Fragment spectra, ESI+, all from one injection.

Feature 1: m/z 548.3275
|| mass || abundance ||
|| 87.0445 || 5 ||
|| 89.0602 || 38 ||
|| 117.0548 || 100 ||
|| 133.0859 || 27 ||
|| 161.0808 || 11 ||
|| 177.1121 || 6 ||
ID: Likely COC(=O)COCCOCCOCCOCCOCCOCCOCCOCCOCCOCCO (C23H46O13, [M+NH4]+). Likely class: Carboxylic acids and derivatives. Elutes at 4.9 min.
Peak assignments: m/z 177.1121 C8H17O4+ (piece *CCOCCOCCOCCO); m/z 161.0808 C7H13O4+; m/z 117.0548 C5H9O3+; m/z 89.0602 C4H9O2+ (piece *CCOCCO); m/z 87.0445 C4H7O2+
Candidates for C23H46O13 [M+NH4]+, with the chance of each: COC(=O)COCCOCCOCCOCCOCCOCCOCCOCCOCCOCCO (73%); O=C(O)CCOCCOCCOCCOCCOCCOCCOCCOCCOCCOCCO (4%); none of these (23%)

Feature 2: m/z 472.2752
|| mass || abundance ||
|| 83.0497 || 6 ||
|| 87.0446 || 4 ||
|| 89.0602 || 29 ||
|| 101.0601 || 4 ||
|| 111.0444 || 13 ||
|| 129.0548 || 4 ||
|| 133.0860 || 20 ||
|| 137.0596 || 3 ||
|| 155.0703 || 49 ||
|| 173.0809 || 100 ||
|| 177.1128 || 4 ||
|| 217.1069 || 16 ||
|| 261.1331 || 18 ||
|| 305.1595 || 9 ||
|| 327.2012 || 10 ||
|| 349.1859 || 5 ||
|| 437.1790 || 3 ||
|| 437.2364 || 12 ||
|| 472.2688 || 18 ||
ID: Tentatively O=C(O)CCCCC(=O)OCCOCCOCCOCCOCCOCCOCCO or a related isomer (C20H38O11, [M+NH4]+). Elutes at 4.9 min.
Peak assignments: m/z 327.2012 C14H31O8+; m/z 217.1069 C10H17O5+; m/z 173.0809 C8H13O4+; m/z 155.0703 C8H11O3+; m/z 129.0548 C6H9O3+; m/z 111.0444 C6H7O2+; m/z 101.0601 C5H9O2+; m/z 89.0602 C4H9O2+; m/z 87.0446 C4H7O2+; m/z 83.0497 C5H7O+
Candidates for C20H38O11 [M+NH4]+, with the chance of each: O=C(O)CCCCC(=O)OCCOCCOCCOCCOCCOCCOCCO (42%); none of these (58%)

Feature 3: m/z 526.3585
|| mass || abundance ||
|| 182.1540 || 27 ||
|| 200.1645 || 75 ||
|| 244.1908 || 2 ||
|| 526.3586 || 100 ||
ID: Best ion formula, uncertain: C25H52NO10+. Elutes at 5.0 min.
Peak assignments: m/z 526.3586 C25H52NO10+ (precursor); m/z 200.1645 C11H22NO2+; m/z 182.1540 C11H20NO+

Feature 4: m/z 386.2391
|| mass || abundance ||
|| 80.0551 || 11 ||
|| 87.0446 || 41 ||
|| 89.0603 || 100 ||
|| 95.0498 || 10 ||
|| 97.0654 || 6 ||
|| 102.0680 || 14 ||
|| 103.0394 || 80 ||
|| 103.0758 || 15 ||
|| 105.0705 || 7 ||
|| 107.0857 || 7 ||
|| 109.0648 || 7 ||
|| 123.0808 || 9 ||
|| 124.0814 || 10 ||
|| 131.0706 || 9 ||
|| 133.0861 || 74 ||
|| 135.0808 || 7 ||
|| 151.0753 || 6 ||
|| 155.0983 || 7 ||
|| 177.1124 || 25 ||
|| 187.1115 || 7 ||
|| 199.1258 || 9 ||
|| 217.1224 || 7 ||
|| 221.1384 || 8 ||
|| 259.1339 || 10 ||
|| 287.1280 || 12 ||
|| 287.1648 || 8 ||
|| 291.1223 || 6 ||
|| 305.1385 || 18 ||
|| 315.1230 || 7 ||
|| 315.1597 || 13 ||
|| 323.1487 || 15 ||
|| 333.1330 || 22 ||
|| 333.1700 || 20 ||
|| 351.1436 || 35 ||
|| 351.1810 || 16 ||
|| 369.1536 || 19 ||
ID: Low-mass fragments fit 135.0808 C9H11O+, 131.0706 C6H11O3+, 109.0648 C7H9O+, 107.0857 C8H11+, 105.0705 C8H9+, 103.0758 C5H11O2+, 103.0394 C4H7O3+, 97.0654 C6H9O+, 95.0498 C6H7O+, 89.0603 C4H9O2+, 87.0446 C4H7O2+. Often a marker: 89.0603 (polyethylene glycol unit); isomers are possible. Elutes at 5.1 min.

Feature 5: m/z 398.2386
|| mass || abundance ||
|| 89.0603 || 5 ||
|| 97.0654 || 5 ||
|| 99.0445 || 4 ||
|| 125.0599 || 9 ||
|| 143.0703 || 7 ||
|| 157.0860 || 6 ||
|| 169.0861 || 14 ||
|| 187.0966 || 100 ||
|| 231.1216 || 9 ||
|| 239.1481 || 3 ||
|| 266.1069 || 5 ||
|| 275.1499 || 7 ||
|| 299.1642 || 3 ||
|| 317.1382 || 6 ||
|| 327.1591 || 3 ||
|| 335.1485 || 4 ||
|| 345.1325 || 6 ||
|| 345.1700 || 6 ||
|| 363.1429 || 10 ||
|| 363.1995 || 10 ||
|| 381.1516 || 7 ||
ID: Ranked ion formulas (unconfirmed): C17H36NO9+, score 0.41. Low-mass fragments fit 157.0860 C8H13O3+, 143.0703 C7H11O3+, 125.0599 C7H9O2+, 97.0654 C6H9O+. Elutes at 5.1 min.

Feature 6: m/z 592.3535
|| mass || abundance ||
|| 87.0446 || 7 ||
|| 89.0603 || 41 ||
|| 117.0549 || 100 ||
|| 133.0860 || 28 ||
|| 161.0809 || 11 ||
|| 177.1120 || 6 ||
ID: Likely COC(=O)COCCOCCOCCOCCOCCOCCOCCOCCOCCOCCOCCO (C25H50O14, [M+NH4]+). Likely class: Carboxylic acids and derivatives. Elutes at 5.1 min.
Peak assignments: m/z 177.1120 C8H17O4+ (piece *CCOCCOCCOCCO); m/z 161.0809 C7H13O4+; m/z 117.0549 C5H9O3+; m/z 89.0603 C4H9O2+ (piece *CCOCCO); m/z 87.0446 C4H7O2+
Candidates for C25H50O14 [M+NH4]+, with the chance of each: COC(=O)COCCOCCOCCOCCOCCOCCOCCOCCOCCOCCOCCO (74%); none of these (26%)

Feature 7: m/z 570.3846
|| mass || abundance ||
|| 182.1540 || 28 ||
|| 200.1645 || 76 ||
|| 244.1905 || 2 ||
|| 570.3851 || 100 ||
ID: Best ion formula, uncertain: C27H56NO11+. Elutes at 5.1 min.
Peak assignments: m/z 570.3851 C27H56NO11+ (precursor); m/z 200.1645 C11H22NO2+; m/z 182.1540 C11H20NO+

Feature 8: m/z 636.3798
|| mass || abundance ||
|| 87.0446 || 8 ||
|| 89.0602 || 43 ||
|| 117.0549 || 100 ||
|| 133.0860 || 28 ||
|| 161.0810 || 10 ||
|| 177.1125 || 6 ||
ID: Likely COC(=O)COCCOCCOCCOCCOCCOCCOCCOCCOCCOCCOCCOCCO (C27H54O15, [M+NH4]+). Elutes at 5.2 min.
Peak assignments: m/z 177.1125 C8H17O4+ (piece *CCOCCOCCOCCO); m/z 161.0810 C7H13O4+; m/z 117.0549 C5H9O3+; m/z 89.0602 C4H9O2+ (piece *CCOCCO); m/z 87.0446 C4H7O2+
Candidates for C27H54O15 [M+NH4]+, with the chance of each: COC(=O)COCCOCCOCCOCCOCCOCCOCCOCCOCCOCCOCCOCCO (73%); O=C(O)CCOCCOCCOCCOCCOCCOCCOCCOCCOCCOCCOCCOCCO (6%); none of these (21%)

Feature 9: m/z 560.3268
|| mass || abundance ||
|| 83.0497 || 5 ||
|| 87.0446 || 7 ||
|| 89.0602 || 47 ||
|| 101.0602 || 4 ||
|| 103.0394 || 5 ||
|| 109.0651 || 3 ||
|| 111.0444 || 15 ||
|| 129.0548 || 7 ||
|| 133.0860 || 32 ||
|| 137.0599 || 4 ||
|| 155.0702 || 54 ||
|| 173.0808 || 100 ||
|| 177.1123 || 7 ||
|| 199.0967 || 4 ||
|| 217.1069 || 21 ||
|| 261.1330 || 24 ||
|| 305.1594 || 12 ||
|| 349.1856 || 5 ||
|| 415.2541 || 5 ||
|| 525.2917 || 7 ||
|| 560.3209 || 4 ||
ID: Tentatively O=C(O)CCCCC(=O)OCCOCCOCCOCCOCCOCCOCCOCCOCCO or a related isomer (C24H46O13, [M+NH4]+). Elutes at 5.3 min.
Peak assignments: m/z 525.2917 C24H45O12+; m/z 415.2541 C18H39O10+; m/z 305.1594 C14H25O7+; m/z 261.1330 C12H21O6+; m/z 217.1069 C10H17O5+; m/z 199.0967 C10H15O4+; m/z 177.1123 C8H17O4+; m/z 173.0808 C8H13O4+; m/z 155.0702 C8H11O3+; m/z 137.0599 C8H9O2+; m/z 129.0548 C6H9O3+; m/z 111.0444 C6H7O2+; m/z 103.0394 C4H7O3+; m/z 89.0602 C4H9O2+; m/z 87.0446 C4H7O2+; m/z 83.0497 C5H7O+
Candidates for C24H46O13 [M+NH4]+, with the chance of each: O=C(O)CCCCC(=O)OCCOCCOCCOCCOCCOCCOCCOCCOCCO (41%); none of these (59%)

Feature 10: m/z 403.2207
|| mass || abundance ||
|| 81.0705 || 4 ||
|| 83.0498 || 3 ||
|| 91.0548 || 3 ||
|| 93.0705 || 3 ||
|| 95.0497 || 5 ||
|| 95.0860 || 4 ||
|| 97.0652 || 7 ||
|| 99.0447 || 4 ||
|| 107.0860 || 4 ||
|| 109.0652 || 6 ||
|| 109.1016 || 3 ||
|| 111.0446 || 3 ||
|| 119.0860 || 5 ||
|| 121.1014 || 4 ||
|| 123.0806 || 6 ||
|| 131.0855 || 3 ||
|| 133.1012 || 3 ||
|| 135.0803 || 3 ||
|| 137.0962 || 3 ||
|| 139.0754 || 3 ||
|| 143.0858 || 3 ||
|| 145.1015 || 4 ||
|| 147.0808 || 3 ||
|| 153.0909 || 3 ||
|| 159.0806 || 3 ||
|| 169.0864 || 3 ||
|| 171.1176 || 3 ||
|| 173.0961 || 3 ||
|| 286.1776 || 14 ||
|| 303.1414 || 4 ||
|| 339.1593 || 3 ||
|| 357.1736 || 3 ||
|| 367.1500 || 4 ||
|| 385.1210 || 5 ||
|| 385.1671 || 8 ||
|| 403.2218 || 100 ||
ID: Low-mass fragments fit 173.0961 C12H13O+, 171.1176 C13H15+, 169.0864 C9H13O3+, 145.1015 C11H13+, 143.0858 C11H11+, 137.0962 C9H13O+, 135.0803 C9H11O+, 131.0855 C10H11+, 119.0860 C9H11+, 111.0446 C6H7O2+, 109.1016 C8H13+, 109.0652 C7H9O+, 107.0860 C8H11+, 99.0447 C5H7O2+, 97.0652 C6H9O+, 95.0860 C7H11+, 95.0497 C6H7O+, 93.0705 C7H9+, 91.0548 C7H7+, 83.0498 C5H7O+, 81.0705 C6H9+. Often a marker: 91.0548 (benzyl or tropylium); isomers are possible. Elutes at 5.4 min.

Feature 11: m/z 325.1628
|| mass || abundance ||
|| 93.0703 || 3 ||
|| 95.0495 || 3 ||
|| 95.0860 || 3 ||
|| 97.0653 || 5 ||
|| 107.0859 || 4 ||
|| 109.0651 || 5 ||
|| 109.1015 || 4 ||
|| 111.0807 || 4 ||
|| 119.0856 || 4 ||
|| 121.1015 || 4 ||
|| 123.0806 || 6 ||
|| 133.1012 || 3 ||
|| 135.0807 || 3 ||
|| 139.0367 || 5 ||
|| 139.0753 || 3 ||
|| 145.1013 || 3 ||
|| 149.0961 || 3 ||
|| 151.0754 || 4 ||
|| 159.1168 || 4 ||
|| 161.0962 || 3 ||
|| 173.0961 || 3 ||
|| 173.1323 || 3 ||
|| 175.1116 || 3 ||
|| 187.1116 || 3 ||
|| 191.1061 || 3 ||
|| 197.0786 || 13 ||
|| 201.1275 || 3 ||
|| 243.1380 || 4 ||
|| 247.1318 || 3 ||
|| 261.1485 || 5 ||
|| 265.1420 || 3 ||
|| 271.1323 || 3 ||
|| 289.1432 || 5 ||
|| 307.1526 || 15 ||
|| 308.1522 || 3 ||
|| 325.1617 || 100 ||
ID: Likely formula C15H26O6 ([M+Na]+, ion C15H26NaO6+). This scan alone may not settle the call. Elutes at 5.4 min.
Peak assignments: m/z 325.1617 C15H26NaO6+ (precursor); m/z 307.1526 C15H24NaO5+; m/z 265.1420 C13H22NaO4+; m/z 247.1318 C13H20NaO3+; m/z 201.1275 C14H17O+; m/z 197.0786 C8H14NaO4+; m/z 191.1061 C12H15O2+; m/z 187.1116 C13H15O+; m/z 175.1116 C12H15O+; m/z 173.1323 C13H17+; m/z 173.0961 C12H13O+; m/z 161.0962 C11H13O+; m/z 159.1168 C12H15+; m/z 151.0754 C9H11O2+; m/z 149.0961 C10H13O+; m/z 145.1013 C11H13+; m/z 139.0753 C8H11O2+; m/z 139.0367 C5H8NaO3+; m/z 135.0807 C9H11O+; m/z 119.0856 C9H11+; m/z 111.0807 C7H11O+; m/z 109.1015 C8H13+; m/z 109.0651 C7H9O+; m/z 107.0859 C8H11+; m/z 97.0653 C6H9O+; m/z 95.0860 C7H11+; m/z 95.0495 C6H7O+; m/z 93.0703 C7H9+

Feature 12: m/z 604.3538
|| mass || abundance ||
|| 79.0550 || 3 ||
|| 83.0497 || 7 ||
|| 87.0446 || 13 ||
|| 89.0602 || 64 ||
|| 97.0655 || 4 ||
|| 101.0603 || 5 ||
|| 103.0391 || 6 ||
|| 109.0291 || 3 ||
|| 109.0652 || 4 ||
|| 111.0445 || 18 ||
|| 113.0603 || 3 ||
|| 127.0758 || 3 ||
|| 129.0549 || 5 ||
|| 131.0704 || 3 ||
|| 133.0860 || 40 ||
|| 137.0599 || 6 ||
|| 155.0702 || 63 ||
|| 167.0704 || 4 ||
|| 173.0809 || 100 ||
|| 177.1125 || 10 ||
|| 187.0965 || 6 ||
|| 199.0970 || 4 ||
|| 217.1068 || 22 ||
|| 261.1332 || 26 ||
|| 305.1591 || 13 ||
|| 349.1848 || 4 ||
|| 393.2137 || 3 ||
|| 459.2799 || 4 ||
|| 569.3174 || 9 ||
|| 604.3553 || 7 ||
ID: Tentatively O=C(O)CCCCC(=O)OCCOCCOCCOCCOCCOCCOCCOCCOCCOCCO or a related isomer (C26H50O14, [M+NH4]+). Elutes at 5.4 min.
Peak assignments: m/z 604.3553 C26H54NO14+ (precursor); m/z 569.3174 C26H49O13+; m/z 459.2799 C20H43O11+; m/z 261.1332 C12H21O6+; m/z 217.1068 C10H17O5+; m/z 199.0970 C10H15O4+; m/z 187.0965 C9H15O4+; m/z 177.1125 C8H17O4+; m/z 173.0809 C8H13O4+; m/z 167.0704 C9H11O3+; m/z 155.0702 C8H11O3+; m/z 137.0599 C8H9O2+; m/z 129.0549 C6H9O3+; m/z 111.0445 C6H7O2+; m/z 103.0391 C4H7O3+; m/z 101.0603 C5H9O2+; m/z 89.0602 C4H9O2+; m/z 87.0446 C4H7O2+; m/z 83.0497 C5H7O+
Candidates for C26H50O14 [M+NH4]+, with the chance of each: O=C(O)CCCCC(=O)OCCOCCOCCOCCOCCOCCOCCOCCOCCOCCO (43%); none of these (57%)

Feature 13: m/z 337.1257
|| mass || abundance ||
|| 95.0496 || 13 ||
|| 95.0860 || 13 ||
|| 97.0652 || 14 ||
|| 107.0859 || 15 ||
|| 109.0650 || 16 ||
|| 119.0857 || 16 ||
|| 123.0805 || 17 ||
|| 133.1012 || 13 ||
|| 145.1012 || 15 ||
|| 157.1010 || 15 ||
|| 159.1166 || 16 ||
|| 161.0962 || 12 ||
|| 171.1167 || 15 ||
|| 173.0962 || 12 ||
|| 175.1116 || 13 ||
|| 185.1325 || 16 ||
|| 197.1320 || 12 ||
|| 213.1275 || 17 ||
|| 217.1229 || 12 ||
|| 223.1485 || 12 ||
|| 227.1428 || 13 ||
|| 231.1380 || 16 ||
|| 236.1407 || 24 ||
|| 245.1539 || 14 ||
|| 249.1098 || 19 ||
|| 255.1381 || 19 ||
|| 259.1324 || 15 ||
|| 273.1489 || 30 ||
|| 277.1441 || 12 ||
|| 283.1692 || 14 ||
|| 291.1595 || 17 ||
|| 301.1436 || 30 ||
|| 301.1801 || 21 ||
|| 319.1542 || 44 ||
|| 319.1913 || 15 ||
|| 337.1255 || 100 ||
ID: Best ion formula, uncertain: C15H22NaO7+. Another ion of the same compound would help confirm this. Elutes at 5.5 min.
Peak assignments: m/z 337.1255 C15H22NaO7+ (precursor); m/z 249.1098 C12H18NaO4+; m/z 236.1407 C14H20O3+•; m/z 217.1229 C14H17O2+; m/z 185.1325 C14H17+; m/z 175.1116 C12H15O+; m/z 173.0962 C12H13O+; m/z 171.1167 C13H15+; m/z 161.0962 C11H13O+; m/z 159.1166 C12H15+; m/z 157.1010 C12H13+; m/z 145.1012 C11H13+; m/z 119.0857 C9H11+; m/z 109.0650 C7H9O+; m/z 107.0859 C8H11+; m/z 97.0652 C6H9O+; m/z 95.0860 C7H11+; m/z 95.0496 C6H7O+

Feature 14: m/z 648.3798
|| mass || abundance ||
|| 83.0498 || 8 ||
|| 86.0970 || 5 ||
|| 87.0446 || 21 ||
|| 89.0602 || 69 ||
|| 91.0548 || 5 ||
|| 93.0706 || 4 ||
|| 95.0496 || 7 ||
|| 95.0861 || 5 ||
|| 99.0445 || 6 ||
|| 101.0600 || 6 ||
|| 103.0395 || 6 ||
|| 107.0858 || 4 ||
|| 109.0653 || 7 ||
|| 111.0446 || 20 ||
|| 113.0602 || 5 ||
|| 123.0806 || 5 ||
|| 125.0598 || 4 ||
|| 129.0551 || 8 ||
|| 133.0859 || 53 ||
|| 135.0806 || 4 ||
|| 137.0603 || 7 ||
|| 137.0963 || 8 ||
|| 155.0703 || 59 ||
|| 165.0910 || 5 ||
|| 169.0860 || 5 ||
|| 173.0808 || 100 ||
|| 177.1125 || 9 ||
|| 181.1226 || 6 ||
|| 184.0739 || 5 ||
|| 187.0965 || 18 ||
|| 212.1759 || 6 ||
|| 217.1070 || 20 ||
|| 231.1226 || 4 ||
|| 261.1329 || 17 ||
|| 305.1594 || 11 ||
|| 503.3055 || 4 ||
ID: Tentatively O=C(O)CCCCC(=O)OCCOCCOCCOCCOCCOCCOCCOCCOCCOCCOCCO or a related isomer (C28H54O15, [M+NH4]+). Elutes at 5.5 min.
Peak assignments: m/z 305.1594 C14H25O7+; m/z 261.1329 C12H21O6+; m/z 231.1226 C11H19O5+; m/z 217.1070 C10H17O5+; m/z 187.0965 C9H15O4+; m/z 181.1226 C11H17O2+; m/z 177.1125 C8H17O4+; m/z 173.0808 C8H13O4+; m/z 169.0860 C9H13O3+; m/z 165.0910 C10H13O2+; m/z 155.0703 C8H11O3+; m/z 137.0963 C9H13O+; m/z 137.0603 C8H9O2+; m/z 135.0806 C9H11O+; m/z 129.0551 C6H9O3+; m/z 125.0598 C7H9O2+; m/z 113.0602 C6H9O2+; m/z 111.0446 C6H7O2+; m/z 109.0653 C7H9O+; m/z 107.0858 C8H11+; m/z 103.0395 C4H7O3+; m/z 101.0600 C5H9O2+; m/z 99.0445 C5H7O2+; m/z 95.0861 C7H11+; m/z 95.0496 C6H7O+; m/z 93.0706 C7H9+; m/z 91.0548 C7H7+; m/z 89.0602 C4H9O2+; m/z 87.0446 C4H7O2+; m/z 83.0498 C5H7O+
Candidates for C28H54O15 [M+NH4]+, with the chance of each: O=C(O)CCCCC(=O)OCCOCCOCCOCCOCCOCCOCCOCCOCCOCCOCCO (43%); none of these (57%)

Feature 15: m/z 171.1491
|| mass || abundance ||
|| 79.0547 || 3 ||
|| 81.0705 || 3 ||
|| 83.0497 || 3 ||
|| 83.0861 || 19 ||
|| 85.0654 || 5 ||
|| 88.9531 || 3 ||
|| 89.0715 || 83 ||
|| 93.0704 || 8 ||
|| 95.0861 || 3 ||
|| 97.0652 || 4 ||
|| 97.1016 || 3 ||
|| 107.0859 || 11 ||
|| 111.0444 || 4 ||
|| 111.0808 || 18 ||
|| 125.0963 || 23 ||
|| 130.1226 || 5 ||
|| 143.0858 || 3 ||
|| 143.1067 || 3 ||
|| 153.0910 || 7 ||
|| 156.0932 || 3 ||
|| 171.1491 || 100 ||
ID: Likely formula C9H18N2O ([M+H]+, ion C9H19N2O+). Elutes at 5.5 min.
Peak assignments: m/z 171.1491 C9H19N2O+ (precursor); m/z 130.1226 C7H16NO+; m/z 125.0963 C8H13O+; m/z 111.0808 C7H11O+; m/z 107.0859 C8H11+; m/z 97.0652 C6H9O+; m/z 93.0704 C7H9+; m/z 89.0715 C3H9N2O+; m/z 85.0654 C5H9O+; m/z 83.0861 C6H11+
Candidates for C9H18N2O [M+H]+, with the chance of each: 3-Cyclohexyl-1,1-dimethylurea, CN(C)C(=O)NC1CCCCC1 (24%); 1-Cyclohexyl-3-ethylurea, CCNC(=O)NC1CCCCC1 (5%); none of these (71%)

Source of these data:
Source given for the study: environmental samples
MS platform: Q Exactive
Preparation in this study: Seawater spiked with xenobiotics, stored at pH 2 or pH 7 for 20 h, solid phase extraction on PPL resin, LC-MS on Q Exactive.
Time: 20 h
Dose: 1 ng
Material: seawater extracted on PPL resin
Storage ph: 7
Treatment: xenobiotic mix spike
Setting: coastal seawater pier
Study: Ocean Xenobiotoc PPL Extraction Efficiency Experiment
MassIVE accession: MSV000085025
